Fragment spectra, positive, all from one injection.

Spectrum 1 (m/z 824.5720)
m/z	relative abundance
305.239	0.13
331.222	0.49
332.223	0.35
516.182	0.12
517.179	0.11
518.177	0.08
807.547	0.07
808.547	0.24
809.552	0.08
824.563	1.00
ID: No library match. Formula: undetermined. Mass differences fit NH3 to 807.547. tR 1573 s.

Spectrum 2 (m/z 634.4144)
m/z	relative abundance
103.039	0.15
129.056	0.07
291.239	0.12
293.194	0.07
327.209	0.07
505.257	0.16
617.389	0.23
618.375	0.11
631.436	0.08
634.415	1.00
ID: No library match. Formula: undetermined. Mass differences fit NH3 to 617.389. tR 1424 s.

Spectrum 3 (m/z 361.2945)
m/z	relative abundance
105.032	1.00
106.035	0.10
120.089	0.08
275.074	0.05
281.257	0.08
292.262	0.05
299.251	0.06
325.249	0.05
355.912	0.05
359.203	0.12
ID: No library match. Formula candidates: C20H41O5+, score 0.11. tR 1437 s.

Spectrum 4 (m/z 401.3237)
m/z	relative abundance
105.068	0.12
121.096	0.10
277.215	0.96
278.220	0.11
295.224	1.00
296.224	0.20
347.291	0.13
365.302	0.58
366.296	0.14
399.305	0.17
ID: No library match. Formula: undetermined. Mass differences fit 2 H2O to 365.302, 3 H2O to 347.291. tR 1667 s.

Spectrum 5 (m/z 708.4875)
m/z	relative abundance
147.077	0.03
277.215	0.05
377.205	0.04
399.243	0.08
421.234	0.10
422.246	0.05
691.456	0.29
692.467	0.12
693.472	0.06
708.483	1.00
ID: Best ion formula, uncertain: C36H70NO12+. The call may need more than this one scan. tR 1460 s.
Assigned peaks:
- 708.483: C36H70NO12+ precursor
- 691.456: C36H67O12+
- 377.205: C25H29O3+
- 277.215: C18H29O2+

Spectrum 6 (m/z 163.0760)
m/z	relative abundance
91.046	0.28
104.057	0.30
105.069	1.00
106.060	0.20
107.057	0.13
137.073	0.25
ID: Ion C10H11O2+, likely [M+H]+ of C10H10O2; structure open. Some main peaks are unassigned, so the spectrum may be mixed. tR 1442 s.

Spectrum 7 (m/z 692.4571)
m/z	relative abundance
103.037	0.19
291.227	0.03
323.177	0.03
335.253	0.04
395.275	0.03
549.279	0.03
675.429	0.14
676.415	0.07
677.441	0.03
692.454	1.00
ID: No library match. Formula: undetermined. Mass differences fit NH3 to 675.429. Small ions: 103.037 C4H7O3+. tR 1528 s.

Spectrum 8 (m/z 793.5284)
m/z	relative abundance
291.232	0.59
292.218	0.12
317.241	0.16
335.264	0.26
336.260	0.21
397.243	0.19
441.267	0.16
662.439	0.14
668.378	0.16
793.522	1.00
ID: Best ion formula, uncertain: C41H77O14+. Another ion of the same compound would help confirm this. tR 1514 s.

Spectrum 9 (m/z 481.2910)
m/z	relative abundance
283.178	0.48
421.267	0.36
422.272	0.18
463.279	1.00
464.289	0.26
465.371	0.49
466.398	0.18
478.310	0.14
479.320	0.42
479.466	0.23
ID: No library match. Formula: undetermined. Mass differences fit H2O to 463.279, C2H4O2 to 421.267. tR 1642 s.

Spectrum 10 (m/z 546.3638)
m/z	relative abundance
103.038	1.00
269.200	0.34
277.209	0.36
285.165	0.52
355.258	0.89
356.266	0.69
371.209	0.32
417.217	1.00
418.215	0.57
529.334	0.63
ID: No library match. Formula: undetermined. Mass differences fit NH3 to 529.334. tR 1431 s.

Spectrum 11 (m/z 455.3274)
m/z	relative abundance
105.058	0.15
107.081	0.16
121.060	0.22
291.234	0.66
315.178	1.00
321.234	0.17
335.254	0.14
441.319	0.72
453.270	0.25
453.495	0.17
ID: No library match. Formula candidates: C28H43N2O3+, score 0.14. tR 1608 s.

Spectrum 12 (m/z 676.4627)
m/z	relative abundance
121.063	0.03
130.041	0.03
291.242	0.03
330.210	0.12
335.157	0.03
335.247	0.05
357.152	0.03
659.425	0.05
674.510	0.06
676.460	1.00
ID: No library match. Formula: undetermined. tR 1674 s.

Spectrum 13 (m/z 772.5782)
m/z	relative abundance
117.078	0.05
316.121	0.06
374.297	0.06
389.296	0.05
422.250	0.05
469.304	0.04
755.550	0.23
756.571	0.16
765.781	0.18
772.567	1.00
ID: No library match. Formula: undetermined. Mass differences fit NH3 to 755.550. tR 1661 s.

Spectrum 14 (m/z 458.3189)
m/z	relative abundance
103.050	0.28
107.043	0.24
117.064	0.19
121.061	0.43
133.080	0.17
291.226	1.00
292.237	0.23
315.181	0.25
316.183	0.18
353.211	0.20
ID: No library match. Formula: undetermined. tR 1505 s.

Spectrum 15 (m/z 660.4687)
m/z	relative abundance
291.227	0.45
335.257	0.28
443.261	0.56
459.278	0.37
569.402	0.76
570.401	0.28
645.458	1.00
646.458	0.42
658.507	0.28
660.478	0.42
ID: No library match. Formula candidates: C35H66NO10+, score 0.15. Mass differences fit C3H9NO2 to 569.402. tR 1690 s.

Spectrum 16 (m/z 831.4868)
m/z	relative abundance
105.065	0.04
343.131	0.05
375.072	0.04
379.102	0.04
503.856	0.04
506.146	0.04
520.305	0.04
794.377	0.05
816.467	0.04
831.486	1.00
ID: Ion C41H76KO14+, likely [M+K]+ of C41H76O14; structure open. Another ion of the same compound would help confirm this. tR 1512 s.

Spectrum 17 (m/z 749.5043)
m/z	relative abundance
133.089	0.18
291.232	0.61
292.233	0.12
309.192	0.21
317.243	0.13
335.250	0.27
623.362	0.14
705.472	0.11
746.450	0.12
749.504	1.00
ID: Best ion formula, uncertain: C39H73O13+. Another ion of the same compound would help confirm this. tR 1520 s.
Assigned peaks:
- 749.504: C39H73O13+ precursor
- 705.472: C37H69O12+
- 623.362: C30H55O13+
- 317.243: C21H33O2+
- 309.192: C14H29O7+
- 291.232: C19H31O2+

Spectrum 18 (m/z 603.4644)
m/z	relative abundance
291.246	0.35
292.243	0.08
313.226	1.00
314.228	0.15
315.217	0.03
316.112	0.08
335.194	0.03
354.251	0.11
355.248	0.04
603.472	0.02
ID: Best ion formula, uncertain: C36H60N4NaO2+. tR 1394 s.

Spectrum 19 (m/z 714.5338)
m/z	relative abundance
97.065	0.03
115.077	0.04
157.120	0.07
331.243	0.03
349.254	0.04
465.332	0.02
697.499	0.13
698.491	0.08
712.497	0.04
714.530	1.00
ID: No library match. Formula: undetermined. Mass differences fit NH3 to 697.499. tR 1600 s.

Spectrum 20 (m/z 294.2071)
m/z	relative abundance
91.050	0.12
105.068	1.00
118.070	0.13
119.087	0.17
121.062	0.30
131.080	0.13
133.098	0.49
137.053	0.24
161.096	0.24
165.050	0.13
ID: The ion is C17H28NO3+. Some main peaks are unassigned, so the spectrum may be mixed. tR 1411 s.

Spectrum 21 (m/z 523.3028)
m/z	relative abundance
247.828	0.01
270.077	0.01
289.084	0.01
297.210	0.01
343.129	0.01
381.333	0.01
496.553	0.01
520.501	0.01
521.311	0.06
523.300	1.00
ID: The ion is C27H48KO7+. Another ion of the same compound would help confirm this. tR 1555 s.

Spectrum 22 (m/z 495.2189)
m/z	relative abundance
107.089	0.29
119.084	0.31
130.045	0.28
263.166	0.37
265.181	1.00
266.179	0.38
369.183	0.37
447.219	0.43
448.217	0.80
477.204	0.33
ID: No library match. Formula: undetermined. Mass differences fit H2O to 477.204. tR 1601 s.

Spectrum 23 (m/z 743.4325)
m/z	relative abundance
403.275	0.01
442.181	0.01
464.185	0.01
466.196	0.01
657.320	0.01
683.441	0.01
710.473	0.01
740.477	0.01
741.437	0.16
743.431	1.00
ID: Best ion formula, uncertain: C37H68KO12+. Another ion of the same compound would help confirm this. tR 1523 s.

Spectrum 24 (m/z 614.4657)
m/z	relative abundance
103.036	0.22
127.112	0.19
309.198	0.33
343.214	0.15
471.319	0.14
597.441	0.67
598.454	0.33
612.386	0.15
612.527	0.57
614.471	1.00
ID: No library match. Formula: undetermined. Mass differences fit NH3 to 597.441. tR 1611 s.

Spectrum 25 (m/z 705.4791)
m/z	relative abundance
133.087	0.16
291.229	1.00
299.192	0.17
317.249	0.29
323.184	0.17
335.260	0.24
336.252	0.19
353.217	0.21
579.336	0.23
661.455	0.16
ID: Best ion formula, uncertain: C37H69O12+. Another ion of the same compound would help confirm this. tR 1525 s.
Assigned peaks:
- 661.455: C35H65O11+
- 579.336: C28H51O12+
- 353.217: C16H33O8+
- 335.260: C21H35O3+
- 323.184: C18H27O5+
- 317.249: C21H33O2+
- 291.229: C19H31O2+
- 133.087: C6H13O3+

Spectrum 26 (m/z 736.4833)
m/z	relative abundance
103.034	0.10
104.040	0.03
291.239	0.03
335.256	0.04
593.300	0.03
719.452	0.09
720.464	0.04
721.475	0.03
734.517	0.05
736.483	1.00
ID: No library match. Formula: undetermined. Mass differences fit NH3 to 719.452. tR 1522 s.

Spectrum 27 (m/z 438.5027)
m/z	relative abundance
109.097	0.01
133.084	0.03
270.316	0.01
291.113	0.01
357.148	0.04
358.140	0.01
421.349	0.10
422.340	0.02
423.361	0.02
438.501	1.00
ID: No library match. Formula: undetermined. tR 1673 s.

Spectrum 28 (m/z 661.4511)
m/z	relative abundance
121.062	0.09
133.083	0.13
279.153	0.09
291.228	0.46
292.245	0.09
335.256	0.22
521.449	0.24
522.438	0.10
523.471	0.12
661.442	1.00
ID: Best ion formula, uncertain: C35H65O11+. Another ion of the same compound would help confirm this. tR 1531 s.
Assigned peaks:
- 661.442: C35H65O11+ precursor
- 521.449: C33H61O4+
- 335.256: C21H35O3+
- 291.228: C19H31O2+

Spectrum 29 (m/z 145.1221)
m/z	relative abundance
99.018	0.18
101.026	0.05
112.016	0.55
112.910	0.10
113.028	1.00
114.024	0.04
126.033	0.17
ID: Best ion formula, uncertain: C8H17O2+. Some main peaks are unassigned, so the spectrum may be mixed. tR 1435 s.

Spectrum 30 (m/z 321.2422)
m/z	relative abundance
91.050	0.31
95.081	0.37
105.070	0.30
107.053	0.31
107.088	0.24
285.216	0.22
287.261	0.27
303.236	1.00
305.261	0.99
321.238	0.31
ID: The ion is C20H33O3+. Some main peaks are unassigned, so the spectrum may be mixed. tR 1440 s.

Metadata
Species: Bacteria (unidentified marine isolate)
MS platform: micrOTOF-Q II
Preparation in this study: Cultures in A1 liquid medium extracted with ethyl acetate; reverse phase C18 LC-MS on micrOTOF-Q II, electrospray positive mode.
Study design: Marine bacteria isolates were grown in A1 liquid medium and extracted with ethyl acetate for molecular networking. Isolates are annotated with insecticidal and cytotoxic activity and origin.
This injection: method: C18 reverse phase, ESI positive, micrOTOF-Q II; extract: ethyl acetate; medium: A1 liquid medium; material: bacterial culture extract; insecticidal activity class: C
Title: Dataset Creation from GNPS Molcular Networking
Keywords: Marine, Bacteria
Accession: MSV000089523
